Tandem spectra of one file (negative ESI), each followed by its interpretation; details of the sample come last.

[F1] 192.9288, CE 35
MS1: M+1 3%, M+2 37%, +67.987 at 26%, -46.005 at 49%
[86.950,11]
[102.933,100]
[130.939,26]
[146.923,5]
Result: Likely inorganic or metal-containing ion. RT = 0.2 min

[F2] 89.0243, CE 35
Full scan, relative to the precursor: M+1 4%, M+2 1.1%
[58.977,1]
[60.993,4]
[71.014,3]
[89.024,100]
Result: Best ion formula, uncertain: C3H5O3-. RT = 0.2 min.
Chance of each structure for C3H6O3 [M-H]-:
- 36% Lactic acid, CC(O)C(=O)O
- 7% 3-methyloxirane-2,2-diol, CC1OC1(O)O
- 4% Dihydroxyacetone, O=C(CO)CO
- 53% none of these
Peaks:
- m/z 60.993 CHO3- (C2H4 lost)
- m/z 71.014 C3H3O2- (H2O lost)
- m/z 89.024 C3H5O3- precursor

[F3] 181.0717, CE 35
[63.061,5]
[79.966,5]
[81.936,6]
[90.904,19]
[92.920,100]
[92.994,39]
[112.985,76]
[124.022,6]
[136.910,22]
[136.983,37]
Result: Best ion formula, uncertain: C6H13O6-. This scan alone may not settle the call. Much of the strong signal is not assigned to this ion. The spectrum may be mixed. RT = 0.2 min

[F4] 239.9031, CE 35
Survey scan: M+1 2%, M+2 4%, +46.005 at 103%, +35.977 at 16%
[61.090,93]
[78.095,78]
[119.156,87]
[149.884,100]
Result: Likely inorganic or metal-containing ion. This scan alone may not settle the call. RT = 0.2 min

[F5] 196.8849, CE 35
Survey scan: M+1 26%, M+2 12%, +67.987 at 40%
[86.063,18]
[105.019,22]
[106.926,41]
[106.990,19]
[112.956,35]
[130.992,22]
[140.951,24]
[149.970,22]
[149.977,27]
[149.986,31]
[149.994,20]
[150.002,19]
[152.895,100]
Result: Likely inorganic or metal-containing ion. RT = 0.2 min

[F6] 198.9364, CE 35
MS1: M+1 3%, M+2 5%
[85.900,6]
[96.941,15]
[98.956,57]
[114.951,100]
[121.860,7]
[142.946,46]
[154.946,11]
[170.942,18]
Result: Likely inorganic or metal-containing ion. RT = 0.2 min

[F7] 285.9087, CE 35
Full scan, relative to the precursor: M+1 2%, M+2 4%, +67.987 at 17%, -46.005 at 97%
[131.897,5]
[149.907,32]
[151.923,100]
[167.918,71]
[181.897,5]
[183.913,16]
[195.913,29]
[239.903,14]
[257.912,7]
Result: Likely inorganic or metal-containing ion. RT = 0.2 min

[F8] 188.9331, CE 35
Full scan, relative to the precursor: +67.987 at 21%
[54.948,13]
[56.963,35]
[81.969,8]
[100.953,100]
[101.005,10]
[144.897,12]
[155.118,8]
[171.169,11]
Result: Likely inorganic or metal-containing ion. RT = 0.2 min

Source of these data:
Sample origin: Homo sapiens
MS platform: Thermo Fusion Tribrid Orbitrap
Clinical group: ulcerative colitis
Treatment: before FMT-AID
Material: colon biopsy
This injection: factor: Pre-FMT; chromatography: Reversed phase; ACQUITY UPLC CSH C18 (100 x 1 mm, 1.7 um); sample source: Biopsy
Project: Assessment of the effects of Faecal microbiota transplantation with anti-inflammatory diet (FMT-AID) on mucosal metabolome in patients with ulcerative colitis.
